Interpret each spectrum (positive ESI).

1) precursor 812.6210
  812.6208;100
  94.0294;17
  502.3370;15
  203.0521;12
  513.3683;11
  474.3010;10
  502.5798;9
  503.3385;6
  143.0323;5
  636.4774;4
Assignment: Best ion formula, uncertain: C44H87NNaO10+. (p = 0.53). tR 692 s.
Annotated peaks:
- 812.6208 precursor
- 636.4774 C35H67NNaO7+
- 502.3370 C26H48NO8+
- 474.3010 C22H45NNaO8+
- 203.0521 C6H12NaO6+

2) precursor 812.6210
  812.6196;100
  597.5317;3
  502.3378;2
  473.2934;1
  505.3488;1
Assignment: A weak lead: HexCer 38:0;O4, C44H87NO10, [M+Na]+. A better scan would help confirm this. (p = 0.66). tR 693 s.
Annotated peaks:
- 812.6196 precursor
- 502.3378 C26H48NO8+

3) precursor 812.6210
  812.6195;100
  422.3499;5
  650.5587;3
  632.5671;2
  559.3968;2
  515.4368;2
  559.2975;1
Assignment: A weak lead: HexCer 38:0;O4, C44H87NO10, [M+Na]+. A better scan would help confirm this. (p = 0.64). tR 696 s.

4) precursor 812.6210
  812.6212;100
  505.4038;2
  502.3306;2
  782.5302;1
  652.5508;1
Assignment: Best ion formula, uncertain: C44H87NNaO10+. A better scan would help confirm this. tR 693 s.

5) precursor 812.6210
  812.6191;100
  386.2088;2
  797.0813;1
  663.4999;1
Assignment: Best ion formula, uncertain: C44H87NNaO10+. tR 689 s.

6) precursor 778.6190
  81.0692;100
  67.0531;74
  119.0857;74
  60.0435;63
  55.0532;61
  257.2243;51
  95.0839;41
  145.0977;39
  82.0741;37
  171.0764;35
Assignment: Best ion formula, uncertain: C46H84NO8+. A better scan would help confirm this. (p = 0.74). tR 691 s.
Annotated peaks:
- 257.2243 C19H29+
- 119.0857 C9H11+
- 81.0692 C6H9+
- 67.0531 C5H7+
- 60.0435 C2H6NO+
- 55.0532 C4H7+

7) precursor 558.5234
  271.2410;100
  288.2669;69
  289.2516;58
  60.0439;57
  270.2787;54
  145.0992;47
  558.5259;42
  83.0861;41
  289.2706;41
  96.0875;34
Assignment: Best ion formula, uncertain: C37H68NO2+. (p = 0.58). tR 688 s.
Possible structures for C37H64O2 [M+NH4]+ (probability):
- CCCCCCCCCC(=O)OC1CCC2(C)C(=CCC3C2CCC2(C)C(C(C)CCCCCC)CCC32)C1 0.05
- CCCCCCCCCC(=O)OC1CCC2(C)C(=CCC3C2CCC2(C)C(C(C)CCCC(C)C)CCC32)C1 0.04
- CCCCCCCC(=O)OC1CCC2(C)C(=CCC3C2CCC2(C)C(C(C)CCC(CC)C(C)C)CCC32)C1 0.04
- CCCCCCCCC(=O)OC1CCC2(C)C(=CCC3C2CCC2(C)C(C(C)CCCC(C)C)CCCC32)C1 0.04
- CCCCCCCCC(=O)OC1CCC2(C)C(=CCC3C2CCC2(C)C(C(C)CCCC(C)CC)CCC32)C1 0.03
- none of these 0.80
Annotated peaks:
- 558.5259 precursor
- 289.2516 C20H33O+
- 288.2669 C20H34N+
- 271.2410 C20H31+
- 270.2787 C17H36NO+
- 83.0861 C6H11+
- 60.0439 C2H6NO+

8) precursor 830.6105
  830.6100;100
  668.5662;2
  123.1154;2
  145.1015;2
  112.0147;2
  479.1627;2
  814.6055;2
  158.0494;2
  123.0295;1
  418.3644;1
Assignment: Fragments with one fitting formula: 145.1015 C11H13+. No formula scored well. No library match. tR 693 s.

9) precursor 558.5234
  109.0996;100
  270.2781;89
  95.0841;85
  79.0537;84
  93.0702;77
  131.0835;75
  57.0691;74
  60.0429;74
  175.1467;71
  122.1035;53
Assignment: Best ion formula, uncertain: C37H68NO2+. A better scan would help confirm this. tR 689 s.

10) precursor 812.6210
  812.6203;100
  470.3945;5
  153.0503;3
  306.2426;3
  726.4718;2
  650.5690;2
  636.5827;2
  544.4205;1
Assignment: A weak lead: HexCer 38:0;O4, C44H87NO10, [M+Na]+. A better scan would help confirm this. (p = 0.63). tR 695 s.
Annotated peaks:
- 812.6203 precursor
- 544.4205 C30H58NO7+
- 306.2426 C19H32NO2+

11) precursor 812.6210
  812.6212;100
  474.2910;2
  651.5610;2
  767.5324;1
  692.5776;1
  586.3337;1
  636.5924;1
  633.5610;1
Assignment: Best ion formula, uncertain: C44H87NNaO10+. A better scan would help confirm this. tR 690 s.

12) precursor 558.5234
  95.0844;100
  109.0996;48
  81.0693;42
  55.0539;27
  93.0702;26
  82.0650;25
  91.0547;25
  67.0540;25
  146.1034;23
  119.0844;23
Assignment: Best ion formula, uncertain: C37H68NO2+. A better scan would help confirm this. (p = 0.72). tR 688 s.
Annotated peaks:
- 119.0844 C9H11+
- 95.0844 C7H11+
- 93.0702 C7H9+
- 91.0547 C7H7+
- 82.0650 C5H8N+
- 81.0693 C6H9+
- 67.0540 C5H7+
- 55.0539 C4H7+

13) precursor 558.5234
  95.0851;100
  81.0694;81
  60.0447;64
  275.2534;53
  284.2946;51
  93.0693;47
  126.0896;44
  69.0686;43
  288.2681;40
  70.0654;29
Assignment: Best ion formula, uncertain: C37H68NO2+. A better scan would help confirm this. (p = 0.77). tR 690 s.
Annotated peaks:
- 288.2681 C20H34N+
- 284.2946 C18H38NO+
- 95.0851 C7H11+
- 93.0693 C7H9+
- 81.0694 C6H9+
- 70.0654 C4H8N+
- 60.0447 C2H6NO+

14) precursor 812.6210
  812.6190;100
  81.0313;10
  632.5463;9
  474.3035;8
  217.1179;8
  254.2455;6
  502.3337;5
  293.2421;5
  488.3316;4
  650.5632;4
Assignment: A weak lead: HexCer 38:0;O4, C44H87NO10, [M+Na]+. A better scan would help confirm this. (p = 0.63). tR 694 s.
Annotated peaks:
- 812.6190 precursor
- 650.5632 C38H77NNaO5+
- 632.5463 C36H74NO7+
- 254.2455 C16H32NO+
- 81.0313 C3H6NaO+

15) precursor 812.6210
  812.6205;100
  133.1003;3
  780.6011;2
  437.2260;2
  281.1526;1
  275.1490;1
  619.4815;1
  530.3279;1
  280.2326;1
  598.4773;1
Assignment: A weak lead: HexCer 38:0;O4, C44H87NO10, [M+Na]+. A better scan would help confirm this. (p = 0.63). tR 694 s.
Annotated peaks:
- 812.6205 precursor
- 530.3279 C25H49NNaO9+
- 281.1526 C19H21O2+
- 275.1490 C13H23O6+
- 133.1003 C10H13+

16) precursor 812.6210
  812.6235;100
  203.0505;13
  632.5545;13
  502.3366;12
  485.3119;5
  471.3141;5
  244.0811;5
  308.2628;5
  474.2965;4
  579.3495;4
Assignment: Best ion formula, uncertain: C44H87NNaO10+. A better scan would help confirm this. (p = 0.67). tR 693 s.
Annotated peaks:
- 812.6235 precursor
- 632.5545 C38H75NNaO4+
- 502.3366 C26H48NO8+
- 471.3141 C22H47O10+
- 244.0811 C10H14NO6+

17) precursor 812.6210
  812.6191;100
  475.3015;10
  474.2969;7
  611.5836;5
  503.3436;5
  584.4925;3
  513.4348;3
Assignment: Best ion formula, uncertain: C44H87NNaO10+. A better scan would help confirm this. tR 695 s.

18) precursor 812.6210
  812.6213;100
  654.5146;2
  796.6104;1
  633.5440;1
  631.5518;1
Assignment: A weak lead: HexCer 38:0;O4, C44H87NO10, [M+Na]+. A better scan would help confirm this. (p = 0.64). tR 695 s.
Annotated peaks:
- 812.6213 precursor
- 654.5146 C34H72NO10+
- 631.5518 C37H75O7+

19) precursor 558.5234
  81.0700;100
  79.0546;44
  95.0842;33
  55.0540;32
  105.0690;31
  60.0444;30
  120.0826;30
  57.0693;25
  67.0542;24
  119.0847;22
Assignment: Best ion formula, uncertain: C37H68NO2+. A better scan would help confirm this. (p = 0.81). tR 692 s.
Annotated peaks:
- 119.0847 C9H11+
- 105.0690 C8H9+
- 95.0842 C7H11+
- 81.0700 C6H9+
- 79.0546 C6H7+
- 67.0542 C5H7+
- 60.0444 C2H6NO+
- 57.0693 C4H9+
- 55.0540 C4H7+

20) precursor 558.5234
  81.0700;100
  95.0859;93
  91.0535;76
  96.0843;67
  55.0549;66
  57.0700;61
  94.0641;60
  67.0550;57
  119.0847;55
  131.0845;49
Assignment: Best ion formula, uncertain: C37H68NO2+. A better scan would help confirm this. (p = 0.72). tR 690 s.
Annotated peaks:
- 131.0845 C10H11+
- 119.0847 C9H11+
- 95.0859 C7H11+
- 94.0641 C6H8N+
- 91.0535 C7H7+
- 81.0700 C6H9+
- 67.0550 C5H7+
- 57.0700 C4H9+
- 55.0549 C4H7+

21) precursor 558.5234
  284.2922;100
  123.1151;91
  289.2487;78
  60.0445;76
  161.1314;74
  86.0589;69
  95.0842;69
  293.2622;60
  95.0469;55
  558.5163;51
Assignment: Fragments with one fitting formula: 161.1314 C12H17+, 86.0589 C4H8NO+, 60.0445 C2H6NO+. No formula scored well. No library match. tR 695 s.

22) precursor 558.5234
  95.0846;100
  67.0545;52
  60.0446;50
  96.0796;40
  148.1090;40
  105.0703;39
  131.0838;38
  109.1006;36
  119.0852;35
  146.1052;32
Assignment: Best ion formula, uncertain: C37H68NO2+. A better scan would help confirm this. (p = 0.72). tR 688 s.
Annotated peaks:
- 119.0852 C9H11+
- 109.1006 C8H13+
- 105.0703 C8H9+
- 96.0796 C6H10N+
- 95.0846 C7H11+
- 67.0545 C5H7+
- 60.0446 C2H6NO+

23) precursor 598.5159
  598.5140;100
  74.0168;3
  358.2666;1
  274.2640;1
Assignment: Best ion formula, uncertain: C37H69NNaO3+. Another ion of the same compound would help confirm this. tR 695 s.

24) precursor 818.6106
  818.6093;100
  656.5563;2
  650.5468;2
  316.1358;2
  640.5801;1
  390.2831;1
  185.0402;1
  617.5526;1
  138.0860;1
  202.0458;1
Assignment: A weak lead: HexCer 40:3;O3, C46H85NO9, [M+Na]+. (p = 0.53). tR 687 s.
Annotated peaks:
- 818.6093 precursor
- 656.5563 C40H75NNaO4+
- 617.5526 C43H71NO+•
- 390.2831 C20H40NO6+
- 316.1358 C12H23NNaO7+
- 202.0458 C9H9NNaO3+

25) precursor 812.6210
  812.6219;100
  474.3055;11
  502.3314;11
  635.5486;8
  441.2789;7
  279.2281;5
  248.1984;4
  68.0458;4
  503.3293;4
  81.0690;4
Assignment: Likely formula C44H87NO10 ([M+Na]+, ion C44H87NNaO10+). A better scan would help confirm this. (p = 0.74). tR 688 s.
Annotated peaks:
- 812.6219 precursor
- 502.3314 C24H49NNaO8+
- 474.3055 C24H44NO8+
- 279.2281 C16H32NaO2+
- 248.1984 C14H27NNaO+
- 81.0690 C6H9+
- 68.0458 C2H7NNa+

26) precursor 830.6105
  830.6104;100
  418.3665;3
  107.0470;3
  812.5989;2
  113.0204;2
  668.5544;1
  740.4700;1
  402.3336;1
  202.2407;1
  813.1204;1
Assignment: Mass differences fit H2O to 812.5989, C6H10O5 to 668.5544. No formula scored well. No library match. tR 696 s.

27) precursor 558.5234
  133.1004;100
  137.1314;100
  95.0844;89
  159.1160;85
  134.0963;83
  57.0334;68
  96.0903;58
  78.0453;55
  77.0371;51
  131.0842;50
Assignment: Best ion formula, uncertain: C37H68NO2+. A better scan would help confirm this. (p = 0.79). tR 695 s.
Annotated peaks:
- 159.1160 C12H15+
- 137.1314 C10H17+
- 134.0963 C9H12N+
- 133.1004 C10H13+
- 131.0842 C10H11+
- 95.0844 C7H11+
- 78.0453 C6H6+•
- 57.0334 C3H5O+

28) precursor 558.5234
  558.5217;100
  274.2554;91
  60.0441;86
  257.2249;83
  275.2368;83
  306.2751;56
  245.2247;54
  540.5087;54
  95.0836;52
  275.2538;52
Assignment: Best ion formula, uncertain: C37H68NO2+. A better scan would help confirm this. tR 692 s.

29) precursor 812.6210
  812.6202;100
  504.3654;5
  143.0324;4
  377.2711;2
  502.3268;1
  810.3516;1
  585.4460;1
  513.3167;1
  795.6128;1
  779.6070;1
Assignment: Best ion formula, uncertain: C44H87NNaO10+. A better scan would help confirm this. (p = 0.81). tR 691 s.
Annotated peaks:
- 812.6202 precursor
- 377.2711 C26H35NO+•
- 143.0324 C6H7O4+

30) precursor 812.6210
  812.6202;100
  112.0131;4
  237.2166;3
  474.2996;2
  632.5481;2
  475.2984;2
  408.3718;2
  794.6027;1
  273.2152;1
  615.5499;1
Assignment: A weak lead: HexCer 38:0;O4, C44H87NO10, [M+Na]+. A better scan would help confirm this. (p = 0.69). tR 688 s.
Annotated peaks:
- 812.6202 precursor
- 615.5499 C37H75O6+
- 474.2996 C22H45NNaO8+
- 237.2166 C14H30NaO+

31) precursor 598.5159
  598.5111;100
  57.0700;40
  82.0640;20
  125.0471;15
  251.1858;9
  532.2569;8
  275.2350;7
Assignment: Fragments with one fitting formula: 82.0640 C5H8N+, 57.0700 C4H9+. No formula scored well. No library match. tR 688 s.

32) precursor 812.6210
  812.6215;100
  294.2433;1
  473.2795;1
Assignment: Best ion formula, uncertain: C44H87NNaO10+. A better scan would help confirm this. tR 688 s.

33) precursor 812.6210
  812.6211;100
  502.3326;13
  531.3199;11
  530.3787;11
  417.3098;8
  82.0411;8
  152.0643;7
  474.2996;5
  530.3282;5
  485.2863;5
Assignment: Likely formula C44H87NO10 ([M+Na]+, ion C44H87NNaO10+). A better scan would help confirm this. (p = 0.73). tR 690 s.
Annotated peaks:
- 530.3282 C25H49NNaO9+
- 474.2996 C22H45NNaO8+

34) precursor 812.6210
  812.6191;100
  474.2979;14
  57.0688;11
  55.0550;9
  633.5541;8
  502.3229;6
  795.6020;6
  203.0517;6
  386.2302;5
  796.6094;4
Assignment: Best ion formula, uncertain: C44H87NNaO10+. A better scan would help confirm this. tR 689 s.

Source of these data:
Source: Tunicata
Instrument: 6545 Q-TOF LC/MS
Preparation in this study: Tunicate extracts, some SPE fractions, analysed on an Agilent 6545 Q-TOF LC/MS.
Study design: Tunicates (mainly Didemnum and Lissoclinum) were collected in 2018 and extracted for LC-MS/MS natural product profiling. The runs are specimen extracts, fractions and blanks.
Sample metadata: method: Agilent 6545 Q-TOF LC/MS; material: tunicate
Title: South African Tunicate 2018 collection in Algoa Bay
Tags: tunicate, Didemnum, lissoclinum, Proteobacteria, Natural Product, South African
